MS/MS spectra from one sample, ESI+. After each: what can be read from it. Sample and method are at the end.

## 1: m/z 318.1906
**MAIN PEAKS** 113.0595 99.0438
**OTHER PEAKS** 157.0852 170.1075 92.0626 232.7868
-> C15H28NO6+; most likely C15H24O6 as [M+NH4]+. No structure assigned. This scan alone may not settle the call. RT = 3.8 min.
Fragment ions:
m/z 157.0852 C8H13O3+ (C7H15NO3 lost)
m/z 113.0595 C6H9O2+
m/z 99.0438 C5H7O2+
m/z 92.0626 C7H8+•

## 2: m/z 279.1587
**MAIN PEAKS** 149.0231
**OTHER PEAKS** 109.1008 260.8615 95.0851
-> Tentatively Dibutyl phthalate, CCCCOC(=O)c1ccccc1C(=O)OCCCC or a related isomer (C16H22O4, [M+H]+). RT = 3.8 min.
Ranked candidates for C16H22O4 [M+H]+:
Dibutyl phthalate, CCCCOC(=O)c1ccccc1C(=O)OCCCC 0.51
Diisobutyl phthalate, CC(C)COC(=O)c1ccccc1C(=O)OCC(C)C 0.07
MEHP, CCCCC(CC)COC(=O)c1ccccc1C(=O)O 0.05
other 0.37
Fragment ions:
m/z 149.0231 C8H5O3+ (C8H18O lost)
m/z 109.1008 C8H13+ (C8H10O4 lost)
m/z 95.0851 C7H11+ (C9H12O4 lost)

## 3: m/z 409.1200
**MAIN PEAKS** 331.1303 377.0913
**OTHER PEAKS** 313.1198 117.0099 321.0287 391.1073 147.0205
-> Reads as metal adduct ion. RT = 4.1 min

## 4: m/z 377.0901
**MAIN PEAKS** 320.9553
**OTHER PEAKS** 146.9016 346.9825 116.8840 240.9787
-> Reads as calcium adduct ion (CaC17H21O7+). This scan alone may not settle the call. RT = 4.4 min

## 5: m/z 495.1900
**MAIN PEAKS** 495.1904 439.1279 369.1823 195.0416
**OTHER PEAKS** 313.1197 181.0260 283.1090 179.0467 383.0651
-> Losses from the precursor: C4H8 to 439.1279. Ranked ion formulas (unconfirmed): C21H37O9P2+ (score 0.81, explains 100%). If right, neutral C21H36O9P2, [M+H]+. Assuming C21H37O9P2+: assigned ions: 439.1279 C17H29O9P2+, 383.0651 C13H21O9P2+, 369.1823 C19H30O5P+, 313.1197 C15H22O5P+, 283.1090 C14H20O4P+, 195.0416 C6H12O5P+, 181.0260 C5H10O5P+, 179.0467 C6H12O4P+. RT = 4.4 min

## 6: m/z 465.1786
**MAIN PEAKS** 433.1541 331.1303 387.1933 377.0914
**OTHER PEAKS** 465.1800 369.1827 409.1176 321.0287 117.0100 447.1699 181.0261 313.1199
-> Losses from the precursor: CH4O to 433.1541, C4H8 to 409.1176. Ranked ion formulas (unconfirmed): C20H35O8P2+ (score 0.67, explains 100%). If right, neutral C20H34O8P2, [M+H]+. Assuming C20H35O8P2+: peaks explained: 447.1699 C20H33O7P2+, 433.1541 C19H31O7P2+, 409.1176 C16H27O8P2+, 377.0914 C15H23O7P2+, 369.1827 C19H30O5P+, 321.0287 C11H15O7P2+, 313.1199 C15H22O5P+, 181.0261 C5H10O5P+. RT = 4.4 min

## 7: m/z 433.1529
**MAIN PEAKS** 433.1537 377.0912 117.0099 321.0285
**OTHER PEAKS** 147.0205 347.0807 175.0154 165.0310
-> Best ion formula, uncertain: C19H31O7P2+. RT = 4.5 min.
Ranked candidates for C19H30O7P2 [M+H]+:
CC(C)(C)c1ccc(OP2(=O)OCC3(COP(=O)(O)C3)CO2)c(C(C)(C)C)c1 (in silico) 0.16
other 0.84
Fragment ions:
m/z 433.1537 C19H31O7P2+ (precursor)
m/z 377.0912 C15H23O7P2+ (C4H8 lost)
m/z 347.0807 C14H21O6P2+ (C5H10O lost)
m/z 321.0285 C11H15O7P2+ (C8H16 lost)
m/z 175.0154 C6H8O4P+
m/z 165.0310 C5H10O4P+
m/z 147.0205 C5H8O3P+

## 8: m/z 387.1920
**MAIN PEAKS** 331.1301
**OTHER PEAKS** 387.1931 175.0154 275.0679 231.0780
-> Losses from the precursor: C4H8 to 331.1301. Ranked ion formulas (unconfirmed): C19H32O6P+ (score 0.58, explains 100%); C24H28NaO3+ (score 0.09, explains 100%). Assuming C19H32O6P+: fragments: 331.1301 C15H24O6P+, 275.0679 C11H16O6P+, 231.0780 C10H16O4P+, 175.0154 C6H8O4P+. RT = 4.6 min

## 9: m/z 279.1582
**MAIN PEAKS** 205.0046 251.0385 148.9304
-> Best ion formula, uncertain: C16H23O4+. Some main peaks are unassigned, so the spectrum may be mixed. RT = 4.7 min

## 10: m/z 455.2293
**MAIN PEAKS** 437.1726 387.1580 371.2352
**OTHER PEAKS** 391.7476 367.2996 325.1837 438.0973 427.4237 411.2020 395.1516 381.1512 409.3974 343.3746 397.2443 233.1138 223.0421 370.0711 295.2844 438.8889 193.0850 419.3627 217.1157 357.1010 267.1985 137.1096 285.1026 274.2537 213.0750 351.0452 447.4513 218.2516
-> Best ion formula, uncertain: C25H27N8O+. This scan alone may not settle the call. Some main peaks are unassigned, so the spectrum may be mixed. RT = 4.8 min

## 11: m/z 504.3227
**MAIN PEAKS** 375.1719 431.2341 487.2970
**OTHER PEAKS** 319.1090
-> Best ion formula, uncertain: C29H47NO4P+. RT = 4.9 min.
Ranked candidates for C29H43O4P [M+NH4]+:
CC(C)(C)c1cc2c(c(C(C)(C)C)c1)OP(=O)(O)Oc1c(cc(C(C)(C)C)cc1C(C)(C)C)C2 0.47
other 0.53
Fragment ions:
m/z 487.2970 C29H44O4P+ (NH3 lost)
m/z 431.2341 C25H36O4P+ (C4H11N lost)
m/z 375.1719 C21H28O4P+ (C8H19N lost)
m/z 319.1090 C17H20O4P+ (C12H27N lost)

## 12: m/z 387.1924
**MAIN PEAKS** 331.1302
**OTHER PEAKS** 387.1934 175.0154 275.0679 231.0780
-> Losses from the precursor: C4H8 to 331.1302. Ranked ion formulas (unconfirmed): C19H32O6P+ (score 0.45, explains 100%). RT = 4.9 min

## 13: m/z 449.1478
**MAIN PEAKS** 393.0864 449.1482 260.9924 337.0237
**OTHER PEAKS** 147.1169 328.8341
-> Losses from the precursor: C4H8 to 393.0864. Low-mass fragments fit 147.1169 C11H15+. Ranked ion formulas (unconfirmed): C20H25N4O6S+ (score 0.42, explains 70%). RT = 4.9 min

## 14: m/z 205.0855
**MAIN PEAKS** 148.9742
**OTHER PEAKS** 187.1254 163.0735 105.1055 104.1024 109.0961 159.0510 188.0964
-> Best ion formula, uncertain: C12H13O3+. This scan alone may not settle the call. Some main peaks are unassigned, so the spectrum may be mixed. RT = 5.0 min

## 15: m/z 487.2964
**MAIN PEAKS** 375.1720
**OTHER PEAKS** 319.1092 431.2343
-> Tentatively CC(C)(C)c1cc2c(c(C(C)(C)C)c1)OP(=O)(O)Oc1c(cc(C(C)(C)C)cc1C(C)(C)C)C2 (C29H43O4P, [M+H]+). RT = 5.2 min.
Ranked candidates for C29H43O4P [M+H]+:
CC(C)(C)c1cc2c(c(C(C)(C)C)c1)OP(=O)(O)Oc1c(cc(C(C)(C)C)cc1C(C)(C)C)C2 0.54
CC(C)(C)c1ccc2c(C(C)(C)C)c1Cc1c(C(C)(C)C)ccc(c1C(C)(C)C)OP(=O)(O)O2 0.04
COP1(=O)Oc2c(cc(C(C)(C)C)cc2C(C)(C)C)-c2cc(C(C)(C)C)cc(C(C)(C)C)c2O1 0.04
CC(C)(C)c1cc2c(c(C(C)(C)C)c1)Cc1c(cc(C(C)(C)C)cc1C(C)(C)C)OP(=O)(O)O2 0.04
other 0.34
Fragment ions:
m/z 431.2343 C25H36O4P+ (C4H8 lost)
m/z 375.1720 C21H28O4P+ (C8H16 lost)
m/z 319.1092 C17H20O4P+ (C12H24 lost)

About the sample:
Organism: Homo sapiens
MS platform: LTQ Velos ETD
Study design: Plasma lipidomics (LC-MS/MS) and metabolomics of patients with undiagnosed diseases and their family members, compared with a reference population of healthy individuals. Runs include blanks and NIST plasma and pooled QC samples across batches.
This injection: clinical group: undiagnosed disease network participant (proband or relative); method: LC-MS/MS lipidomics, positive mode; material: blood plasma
Study: Undiagnosed Disease Network Study Results, Plasma lipidomics and metabolomics
MassIVE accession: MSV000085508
